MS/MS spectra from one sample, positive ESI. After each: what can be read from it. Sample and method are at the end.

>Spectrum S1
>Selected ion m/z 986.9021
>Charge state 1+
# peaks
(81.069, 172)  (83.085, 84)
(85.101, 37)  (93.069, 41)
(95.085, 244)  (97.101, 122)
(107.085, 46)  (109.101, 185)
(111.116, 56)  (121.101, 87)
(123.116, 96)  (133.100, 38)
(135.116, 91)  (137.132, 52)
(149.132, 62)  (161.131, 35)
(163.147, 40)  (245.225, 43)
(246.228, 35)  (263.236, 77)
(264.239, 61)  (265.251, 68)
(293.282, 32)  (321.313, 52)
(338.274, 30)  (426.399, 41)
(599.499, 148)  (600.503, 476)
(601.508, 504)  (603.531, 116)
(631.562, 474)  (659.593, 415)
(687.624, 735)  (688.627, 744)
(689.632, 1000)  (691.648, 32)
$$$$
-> Tentative composition C63H118NO6+. Likely class: Glycerolipids. What was isolated is the M+2 isotope of that ion. (p = 0.85). Retention 15.9 min. CE 27.

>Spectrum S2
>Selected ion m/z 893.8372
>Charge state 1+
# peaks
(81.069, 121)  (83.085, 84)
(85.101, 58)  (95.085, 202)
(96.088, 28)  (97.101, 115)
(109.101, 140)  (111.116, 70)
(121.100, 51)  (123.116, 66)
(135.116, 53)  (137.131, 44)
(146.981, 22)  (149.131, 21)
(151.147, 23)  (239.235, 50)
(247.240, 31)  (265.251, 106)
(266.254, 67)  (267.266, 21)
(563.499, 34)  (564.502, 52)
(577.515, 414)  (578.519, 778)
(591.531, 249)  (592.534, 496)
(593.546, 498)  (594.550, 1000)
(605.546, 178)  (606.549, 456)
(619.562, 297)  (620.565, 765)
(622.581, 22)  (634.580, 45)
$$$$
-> The ion is C56H110NO6+. What was isolated is the M+1 isotope of that ion. Retention 15.7 min. CE 27.

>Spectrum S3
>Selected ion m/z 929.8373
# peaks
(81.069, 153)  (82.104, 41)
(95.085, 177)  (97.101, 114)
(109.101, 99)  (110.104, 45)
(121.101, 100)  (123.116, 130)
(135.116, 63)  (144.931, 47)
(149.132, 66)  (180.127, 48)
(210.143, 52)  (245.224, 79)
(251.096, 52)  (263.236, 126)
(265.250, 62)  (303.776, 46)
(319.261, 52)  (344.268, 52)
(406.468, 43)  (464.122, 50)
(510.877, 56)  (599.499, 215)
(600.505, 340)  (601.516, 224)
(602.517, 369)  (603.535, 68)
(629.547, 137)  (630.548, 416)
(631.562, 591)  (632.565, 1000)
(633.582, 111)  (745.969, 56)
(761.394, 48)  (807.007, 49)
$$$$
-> The ion is C59H110NO6+. What was isolated is the M+1 isotope of that ion. (p = 0.98). Retention 15.8 min. CE 27.

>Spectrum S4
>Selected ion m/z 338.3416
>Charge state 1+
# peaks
(81.070, 430)[C6H9+]  (83.085, 719)[C6H11+]
(85.101, 227)[C6H13+]  (86.060, 149)[C4H8NO+]
(93.069, 147)[C7H9+]  (95.085, 682)[C7H11+]
(97.064, 296)[C6H9O+]  (97.101, 1000)[C7H13+]
(100.075, 292)[C5H10NO+]  (107.049, 259)
(107.085, 209)[C8H11+]  (109.101, 435)[C8H13+]
(111.080, 299)[C7H11O+]  (111.116, 380)[C8H15+]
(114.091, 296)[C6H12NO+]  (121.100, 515)[C9H13+]
(123.116, 258)[C9H15+]  (125.095, 194)[C8H13O+]
(125.132, 133)[C9H17+]  (128.106, 167)[C7H14NO+]
(135.116, 565)[C10H15+]  (139.111, 135)[C9H15O+]
(142.121, 107)[C8H16NO+]  (149.059, 410)
(149.132, 381)[C11H17+]  (153.127, 108)[C10H17O+]
(156.137, 85)[C9H18NO+]  (163.147, 185)[C12H19+]
(167.069, 167)  (170.153, 86)[C10H20NO+]
(177.163, 172)[C13H21+]  (191.178, 117)
(240.231, 87)[C15H30NO+ loss of C7H14]  (303.302, 430)[C22H39+ loss of H2O + NH3]
(321.313, 357)[C22H41O+ loss of NH3]  (338.339, 694)[C22H44NO+ (precursor)]
$$$$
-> Ion C22H44NO+, likely [M+H]+ of C22H43NO; structure open. Likely class: Fatty Acyls. (p = 0.97). Retention 15.8 min. CE 27.

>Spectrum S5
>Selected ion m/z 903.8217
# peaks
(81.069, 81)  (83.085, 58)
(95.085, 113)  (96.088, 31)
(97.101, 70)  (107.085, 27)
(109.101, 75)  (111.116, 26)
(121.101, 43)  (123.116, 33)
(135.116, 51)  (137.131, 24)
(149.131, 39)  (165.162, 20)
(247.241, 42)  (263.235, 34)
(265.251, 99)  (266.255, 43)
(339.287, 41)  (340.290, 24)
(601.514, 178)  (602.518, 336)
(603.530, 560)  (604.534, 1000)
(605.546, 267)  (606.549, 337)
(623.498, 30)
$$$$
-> The ion is C57H108NO6+. What was isolated is the M+1 isotope of that ion. Retention 15.8 min. CE 27.

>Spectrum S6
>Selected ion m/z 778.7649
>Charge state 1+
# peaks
(148.831, 10)  (148.842, 15)
(148.852, 11)  (148.863, 7)
(172.789, 6)  (176.827, 7)
(184.072, 13)  (255.231, 43)[C16H31O2+]
(283.261, 278)[C18H35O2+]  (311.292, 139)[C20H39O2+]
(438.827, 7)  (465.894, 7)
(494.490, 99)[C32H64NO2+]  (522.521, 197)[C34H68NO2+]
(529.736, 7)  (540.530, 10)
(550.552, 40)[C36H72NO2+]  (778.760, 1000)[C50H100NO4+ (precursor)]
$$$$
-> Tentative composition C50H100NO4+. (p = 0.53). Retention 15.7 min. CE 27.

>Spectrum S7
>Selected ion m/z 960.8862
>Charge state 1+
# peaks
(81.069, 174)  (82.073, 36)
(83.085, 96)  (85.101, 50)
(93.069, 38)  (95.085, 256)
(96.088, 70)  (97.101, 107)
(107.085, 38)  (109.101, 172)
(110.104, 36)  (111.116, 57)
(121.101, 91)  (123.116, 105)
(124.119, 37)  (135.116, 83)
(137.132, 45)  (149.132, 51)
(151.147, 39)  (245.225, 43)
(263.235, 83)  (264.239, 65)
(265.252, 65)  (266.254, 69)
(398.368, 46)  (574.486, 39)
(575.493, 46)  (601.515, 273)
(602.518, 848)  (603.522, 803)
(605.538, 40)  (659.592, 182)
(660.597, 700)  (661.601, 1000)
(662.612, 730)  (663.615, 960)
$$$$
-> Tentative composition C61H116NO6+. What was isolated is the M+2 isotope of that ion. Retention 15.8 min. CE 27.

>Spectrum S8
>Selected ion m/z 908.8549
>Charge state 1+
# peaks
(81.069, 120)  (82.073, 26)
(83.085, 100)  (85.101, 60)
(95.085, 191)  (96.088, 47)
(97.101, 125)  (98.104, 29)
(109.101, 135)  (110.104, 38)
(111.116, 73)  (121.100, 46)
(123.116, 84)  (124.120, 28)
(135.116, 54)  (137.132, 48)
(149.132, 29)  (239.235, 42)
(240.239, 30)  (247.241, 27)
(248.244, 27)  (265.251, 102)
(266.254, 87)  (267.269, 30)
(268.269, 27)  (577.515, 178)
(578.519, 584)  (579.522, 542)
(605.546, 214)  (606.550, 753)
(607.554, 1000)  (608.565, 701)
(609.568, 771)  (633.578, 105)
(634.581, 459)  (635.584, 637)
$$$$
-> The ion is C57H112NO6+. What was isolated is the M+2 isotope of that ion. Retention 15.8 min. CE 27.

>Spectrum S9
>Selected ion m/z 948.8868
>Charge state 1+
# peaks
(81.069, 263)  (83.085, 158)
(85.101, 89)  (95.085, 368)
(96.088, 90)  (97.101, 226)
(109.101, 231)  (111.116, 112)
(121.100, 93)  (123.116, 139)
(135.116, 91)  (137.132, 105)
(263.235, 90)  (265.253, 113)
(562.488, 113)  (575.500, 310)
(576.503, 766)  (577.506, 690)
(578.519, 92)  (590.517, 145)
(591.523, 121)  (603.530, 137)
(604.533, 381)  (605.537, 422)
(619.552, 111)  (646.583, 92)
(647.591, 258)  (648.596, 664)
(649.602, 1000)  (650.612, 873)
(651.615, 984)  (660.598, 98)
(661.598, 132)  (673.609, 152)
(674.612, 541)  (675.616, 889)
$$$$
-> The ion is C60H116NO6+. What was isolated is the M+2 isotope of that ion. (p = 0.98). Retention 15.9 min. CE 27.

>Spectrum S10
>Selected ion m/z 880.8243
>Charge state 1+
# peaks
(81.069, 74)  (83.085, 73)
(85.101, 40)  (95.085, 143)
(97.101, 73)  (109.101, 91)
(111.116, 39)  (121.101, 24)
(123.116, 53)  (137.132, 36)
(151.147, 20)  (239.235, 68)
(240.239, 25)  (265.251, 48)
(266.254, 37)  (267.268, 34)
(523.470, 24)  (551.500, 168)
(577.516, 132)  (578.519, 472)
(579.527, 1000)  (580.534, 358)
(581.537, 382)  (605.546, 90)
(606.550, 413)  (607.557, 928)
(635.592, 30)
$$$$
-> Tentative composition C55H108NO6+. What was isolated is the M+2 isotope of that ion. Retention 15.8 min. CE 27.

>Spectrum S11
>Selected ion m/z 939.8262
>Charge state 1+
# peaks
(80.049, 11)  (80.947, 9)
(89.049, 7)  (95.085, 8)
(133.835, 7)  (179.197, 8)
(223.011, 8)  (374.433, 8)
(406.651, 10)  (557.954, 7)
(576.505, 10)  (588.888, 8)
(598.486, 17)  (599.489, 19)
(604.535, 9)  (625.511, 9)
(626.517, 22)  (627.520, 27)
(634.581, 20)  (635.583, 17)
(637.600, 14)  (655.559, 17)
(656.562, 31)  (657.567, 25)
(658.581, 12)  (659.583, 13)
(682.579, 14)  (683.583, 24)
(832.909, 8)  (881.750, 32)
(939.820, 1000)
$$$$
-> Tentative composition C59H110NaO6+. What was isolated is the M+2 isotope of that ion. Retention 15.8 min. CE 27.

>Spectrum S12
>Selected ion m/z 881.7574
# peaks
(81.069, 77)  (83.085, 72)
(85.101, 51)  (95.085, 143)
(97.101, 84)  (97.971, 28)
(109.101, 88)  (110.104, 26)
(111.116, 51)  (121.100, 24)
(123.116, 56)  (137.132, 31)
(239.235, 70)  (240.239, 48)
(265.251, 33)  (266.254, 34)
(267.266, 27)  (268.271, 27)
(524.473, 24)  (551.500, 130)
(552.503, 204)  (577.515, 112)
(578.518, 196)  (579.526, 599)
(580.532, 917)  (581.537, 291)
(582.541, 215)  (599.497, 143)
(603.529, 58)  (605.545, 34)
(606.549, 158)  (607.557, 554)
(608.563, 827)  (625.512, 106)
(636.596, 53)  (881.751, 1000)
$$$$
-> The ion is C55H102NaO6+. This scan alone may not settle the call. The spectrum may be mixed. Retention 15.8 min. CE 27.

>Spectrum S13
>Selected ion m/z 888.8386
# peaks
(81.069, 75)[C6H9+]  (83.085, 83)[C6H11+]
(85.101, 94)[C6H13+]  (93.069, 21)
(95.085, 137)[C7H11+]  (97.101, 105)[C7H13+]
(107.085, 22)  (109.101, 72)[C8H13+]
(111.116, 52)[C8H15+]  (121.100, 45)[C9H13+]
(123.116, 58)[C9H15+]  (125.132, 22)
(135.116, 68)[C10H15+]  (137.131, 22)
(149.131, 44)[C11H17+]  (247.240, 22)
(263.235, 33)  (265.251, 131)[C18H33O+]
(268.298, 45)[C18H38N+]  (575.499, 199)[C37H67O4+]
(577.516, 29)  (589.513, 61)[C38H69O4+]
(589.557, 207)  (591.527, 65)
(591.574, 130)  (601.515, 167)
(602.517, 28)  (603.530, 1000)[C39H71O4+]
(605.546, 50)[C39H73O4+]
$$$$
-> Tentative composition C57H110NO5+. Retention 15.8 min. CE 27.

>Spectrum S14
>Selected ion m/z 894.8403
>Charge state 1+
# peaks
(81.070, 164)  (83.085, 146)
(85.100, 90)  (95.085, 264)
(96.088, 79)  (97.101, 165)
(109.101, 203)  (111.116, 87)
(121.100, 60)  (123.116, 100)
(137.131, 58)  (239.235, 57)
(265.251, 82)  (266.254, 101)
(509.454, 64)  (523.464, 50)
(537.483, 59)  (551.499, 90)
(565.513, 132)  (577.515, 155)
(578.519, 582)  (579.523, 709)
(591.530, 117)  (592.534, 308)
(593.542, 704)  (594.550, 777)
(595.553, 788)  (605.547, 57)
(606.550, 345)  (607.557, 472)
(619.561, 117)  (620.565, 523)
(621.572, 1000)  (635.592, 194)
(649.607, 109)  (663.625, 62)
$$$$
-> The ion is C56H110NO6+. What was isolated is the M+2 isotope of that ion. Retention 15.8 min. CE 27.

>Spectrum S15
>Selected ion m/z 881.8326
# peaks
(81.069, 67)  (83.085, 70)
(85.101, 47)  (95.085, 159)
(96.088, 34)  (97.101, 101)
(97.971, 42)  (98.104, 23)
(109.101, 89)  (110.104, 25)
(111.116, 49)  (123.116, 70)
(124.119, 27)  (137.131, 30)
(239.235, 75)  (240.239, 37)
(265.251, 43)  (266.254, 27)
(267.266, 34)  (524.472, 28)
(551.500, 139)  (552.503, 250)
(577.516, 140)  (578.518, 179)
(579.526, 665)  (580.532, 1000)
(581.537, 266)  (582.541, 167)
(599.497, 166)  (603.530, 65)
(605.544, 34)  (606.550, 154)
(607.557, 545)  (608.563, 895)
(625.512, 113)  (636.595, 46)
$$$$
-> Tentative composition C54H109N2O6+. This ion alone may not settle the call. Retention 15.8 min. CE 27.

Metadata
Organism or sample type: Helicoverpa armigera
Mass spectrometer: Thermo Fusion Tribrid Orbitrap
Study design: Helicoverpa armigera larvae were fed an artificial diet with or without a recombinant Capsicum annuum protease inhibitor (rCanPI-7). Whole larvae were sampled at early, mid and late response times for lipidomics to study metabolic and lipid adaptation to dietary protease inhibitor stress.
Sample metadata: method: positive mode; time: late response (48 h); material: whole larvae; medium: artificial diet; treatment: artificial diet with rCanPI-7 protease inhibitor
Dataset: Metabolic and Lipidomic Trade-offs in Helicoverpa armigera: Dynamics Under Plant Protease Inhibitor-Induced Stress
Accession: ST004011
